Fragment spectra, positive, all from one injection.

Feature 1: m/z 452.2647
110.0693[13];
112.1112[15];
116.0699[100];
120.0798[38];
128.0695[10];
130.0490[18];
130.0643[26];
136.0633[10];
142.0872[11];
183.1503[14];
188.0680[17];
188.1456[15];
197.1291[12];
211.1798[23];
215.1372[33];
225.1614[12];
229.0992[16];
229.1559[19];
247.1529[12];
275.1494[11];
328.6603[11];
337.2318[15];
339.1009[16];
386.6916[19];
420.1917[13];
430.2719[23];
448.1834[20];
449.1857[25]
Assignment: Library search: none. No formula scored well. Small ions: 142.0872 C7H12NO2+, 116.0699 C5H10NO2+, 112.1112 C7H14N+. It comes off at 6.1 min.

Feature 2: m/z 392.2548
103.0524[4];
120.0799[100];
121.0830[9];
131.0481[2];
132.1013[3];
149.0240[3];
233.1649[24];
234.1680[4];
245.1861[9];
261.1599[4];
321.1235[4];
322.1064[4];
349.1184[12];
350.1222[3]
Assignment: [M+H]+ of C21H33N3O4; a weak lead is Phe-Ile-Leu, CCC(C)C(NC(=O)C(N)Cc1ccccc1)C(=O)NC(CC(C)C)C(=O)O or something close to it. (p = 0.52). It comes off at 6.2 min.

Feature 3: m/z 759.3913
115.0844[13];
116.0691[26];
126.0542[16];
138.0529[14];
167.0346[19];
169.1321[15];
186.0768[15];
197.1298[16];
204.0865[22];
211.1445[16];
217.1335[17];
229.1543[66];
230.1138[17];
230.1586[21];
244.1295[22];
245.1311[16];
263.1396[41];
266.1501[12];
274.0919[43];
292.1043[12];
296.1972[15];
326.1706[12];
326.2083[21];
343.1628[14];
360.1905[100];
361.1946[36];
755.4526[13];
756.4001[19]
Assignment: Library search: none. No formula scored well. Small ions: 116.0691 C5H10NO2+, 115.0844 C5H11N2O+. It comes off at 6.2 min.

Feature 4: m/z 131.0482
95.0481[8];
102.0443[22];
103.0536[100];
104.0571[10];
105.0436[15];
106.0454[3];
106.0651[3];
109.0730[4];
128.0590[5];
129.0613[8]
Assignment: Tentatively Cinnamic acid, O=C(O)C=Cc1ccccc1 (C9H8O2, [M+H-H2O]+). (p = 0.68). It comes off at 6.2 min.
Structure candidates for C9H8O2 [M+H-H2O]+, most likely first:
Cinnamic acid, O=C(O)C=Cc1ccccc1, p=0.68
something else, p=0.32

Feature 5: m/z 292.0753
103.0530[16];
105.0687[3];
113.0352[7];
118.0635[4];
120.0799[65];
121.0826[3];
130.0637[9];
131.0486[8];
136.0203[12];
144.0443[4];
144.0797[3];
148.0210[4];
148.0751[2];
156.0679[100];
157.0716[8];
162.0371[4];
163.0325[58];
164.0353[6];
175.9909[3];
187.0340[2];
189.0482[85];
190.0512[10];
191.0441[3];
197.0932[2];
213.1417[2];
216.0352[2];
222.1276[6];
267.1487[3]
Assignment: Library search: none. Formula candidates: C13H14N3O3S+, score 0.08. Neutral losses: C5H7NO3 to 163.0325. It comes off at 6.3 min.

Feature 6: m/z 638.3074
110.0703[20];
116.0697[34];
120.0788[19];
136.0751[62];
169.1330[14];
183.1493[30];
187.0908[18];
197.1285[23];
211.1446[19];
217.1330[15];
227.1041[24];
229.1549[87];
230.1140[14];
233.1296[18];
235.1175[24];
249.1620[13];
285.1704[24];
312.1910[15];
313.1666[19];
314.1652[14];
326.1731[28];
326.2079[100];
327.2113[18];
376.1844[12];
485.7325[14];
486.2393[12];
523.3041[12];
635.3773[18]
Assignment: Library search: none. No formula scored well. Small ions: 116.0697 C5H10NO2+. It comes off at 6.3 min.

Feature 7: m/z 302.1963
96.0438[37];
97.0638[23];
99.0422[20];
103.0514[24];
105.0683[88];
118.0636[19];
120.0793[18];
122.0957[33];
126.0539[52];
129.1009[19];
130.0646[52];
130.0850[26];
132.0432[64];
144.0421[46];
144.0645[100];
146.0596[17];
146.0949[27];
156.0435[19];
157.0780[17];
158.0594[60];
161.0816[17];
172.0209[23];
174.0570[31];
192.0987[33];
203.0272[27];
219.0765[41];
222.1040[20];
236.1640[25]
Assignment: Ion formula probably C15H28NO5+. A better scan would help confirm this. (p = 0.60). It comes off at 6.3 min.

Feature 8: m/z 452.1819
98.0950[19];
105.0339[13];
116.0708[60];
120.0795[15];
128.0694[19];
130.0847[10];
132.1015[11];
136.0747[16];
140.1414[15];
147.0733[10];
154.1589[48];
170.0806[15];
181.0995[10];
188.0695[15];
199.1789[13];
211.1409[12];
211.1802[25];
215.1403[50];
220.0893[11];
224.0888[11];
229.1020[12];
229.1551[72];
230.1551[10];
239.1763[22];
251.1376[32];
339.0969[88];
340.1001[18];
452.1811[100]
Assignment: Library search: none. Formula candidates: C21H30N3O6S+, score 0.08. Small ions: 154.1589 C10H20N+, 140.1414 C9H18N+, 116.0708 C5H10NO2+, 98.0950 C6H12N+. It comes off at 6.3 min.

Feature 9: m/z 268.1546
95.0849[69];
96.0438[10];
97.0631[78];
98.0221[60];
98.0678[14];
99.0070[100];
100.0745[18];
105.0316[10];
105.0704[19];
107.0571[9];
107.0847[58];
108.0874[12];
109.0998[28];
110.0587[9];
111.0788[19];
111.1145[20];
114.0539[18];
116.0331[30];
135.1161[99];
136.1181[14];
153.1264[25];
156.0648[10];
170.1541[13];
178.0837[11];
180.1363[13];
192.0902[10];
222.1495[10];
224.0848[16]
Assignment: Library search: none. Formula candidates: C14H22NO4+, score 0.62; C11H26NO4S+, score 0.22. If right, neutral C14H21NO4, [M+H]+. Neutral losses: CH2O2 to 222.1495. Small ions: 116.0331 C4H6NO3+, 111.1145 C8H15+. It comes off at 6.5 min.

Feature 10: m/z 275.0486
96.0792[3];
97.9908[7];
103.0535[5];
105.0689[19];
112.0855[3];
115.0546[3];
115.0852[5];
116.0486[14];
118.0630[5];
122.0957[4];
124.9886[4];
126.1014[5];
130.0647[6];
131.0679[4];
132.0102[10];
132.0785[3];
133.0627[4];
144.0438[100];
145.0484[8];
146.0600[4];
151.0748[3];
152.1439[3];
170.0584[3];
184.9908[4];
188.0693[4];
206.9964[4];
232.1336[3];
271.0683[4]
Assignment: Ion C13H11N2O3S+, likely [M+H]+ of C13H10N2O3S; structure open. A better scan would help confirm this. (p = 0.83). It comes off at 6.6 min.
Structure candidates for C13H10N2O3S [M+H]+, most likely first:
Indolokine A4, O=C(C1=NC(C(=O)O)CS1)c1c[nH]c2ccccc12, p=0.12
something else, p=0.88

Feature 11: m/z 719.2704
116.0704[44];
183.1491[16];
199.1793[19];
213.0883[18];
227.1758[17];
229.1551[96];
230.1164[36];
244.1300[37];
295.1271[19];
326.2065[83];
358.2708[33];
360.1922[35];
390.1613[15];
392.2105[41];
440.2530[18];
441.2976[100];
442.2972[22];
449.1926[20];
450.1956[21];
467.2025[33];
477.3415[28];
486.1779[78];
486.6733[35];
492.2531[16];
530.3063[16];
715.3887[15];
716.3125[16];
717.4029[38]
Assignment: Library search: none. No formula scored well. Small ions: 116.0704 C5H10NO2+. It comes off at 6.7 min.

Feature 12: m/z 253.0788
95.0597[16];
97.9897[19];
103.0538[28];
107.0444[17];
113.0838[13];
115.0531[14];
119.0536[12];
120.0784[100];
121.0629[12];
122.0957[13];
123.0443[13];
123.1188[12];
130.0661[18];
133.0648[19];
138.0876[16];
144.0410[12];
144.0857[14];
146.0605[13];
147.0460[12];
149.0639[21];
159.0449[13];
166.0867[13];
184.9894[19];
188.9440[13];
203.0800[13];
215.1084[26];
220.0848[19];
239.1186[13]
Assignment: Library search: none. Formula candidates: C11H13N2O5+, score 0.16. It comes off at 6.7 min.

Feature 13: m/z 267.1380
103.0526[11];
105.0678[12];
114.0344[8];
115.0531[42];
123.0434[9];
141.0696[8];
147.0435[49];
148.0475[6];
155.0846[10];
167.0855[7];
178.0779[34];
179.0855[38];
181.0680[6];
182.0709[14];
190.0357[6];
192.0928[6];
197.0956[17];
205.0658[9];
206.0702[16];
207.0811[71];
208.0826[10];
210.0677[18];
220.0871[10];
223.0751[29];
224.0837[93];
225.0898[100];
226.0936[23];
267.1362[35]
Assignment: Reads as calcium adduct ion (CaC15H24Na+). (p = 0.63). It comes off at 6.8 min.

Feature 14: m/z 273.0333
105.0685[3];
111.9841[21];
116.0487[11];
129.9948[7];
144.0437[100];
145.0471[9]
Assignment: Likely Indolokine A5, O=C(O)c1csc(C(=O)c2c[nH]c3ccccc23)n1 (C13H8N2O3S, [M+H]+). (p = 0.74). It comes off at 6.9 min.
Structure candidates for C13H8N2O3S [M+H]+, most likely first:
Indolokine A5, O=C(O)c1csc(C(=O)c2c[nH]c3ccccc23)n1, p=0.74
1H-indole-3-carbonyl 1,3-thiazole-4-carboxylate, O=C(OC(=O)c1c[nH]c2ccccc12)c1cscn1, p=0.03
something else, p=0.23

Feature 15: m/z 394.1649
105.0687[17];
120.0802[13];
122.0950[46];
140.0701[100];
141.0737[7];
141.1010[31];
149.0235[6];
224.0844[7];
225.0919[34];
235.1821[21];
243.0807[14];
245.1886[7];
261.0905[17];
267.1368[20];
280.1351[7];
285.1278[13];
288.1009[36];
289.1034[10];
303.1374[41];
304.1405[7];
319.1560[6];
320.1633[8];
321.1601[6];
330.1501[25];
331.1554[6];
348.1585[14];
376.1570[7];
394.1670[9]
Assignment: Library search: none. No formula scored well. Neutral losses: CH2O2 to 348.1585, CH2O2 + H2O to 330.1501. It comes off at 7.0 min.

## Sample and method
Species: Photorhabdus or Xenorhabdus
Instrument: impact
Preparation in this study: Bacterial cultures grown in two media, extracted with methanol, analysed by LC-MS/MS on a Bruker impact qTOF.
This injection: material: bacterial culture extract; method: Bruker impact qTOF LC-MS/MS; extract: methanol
Data set: PhotoXeno Thai screen
Tags: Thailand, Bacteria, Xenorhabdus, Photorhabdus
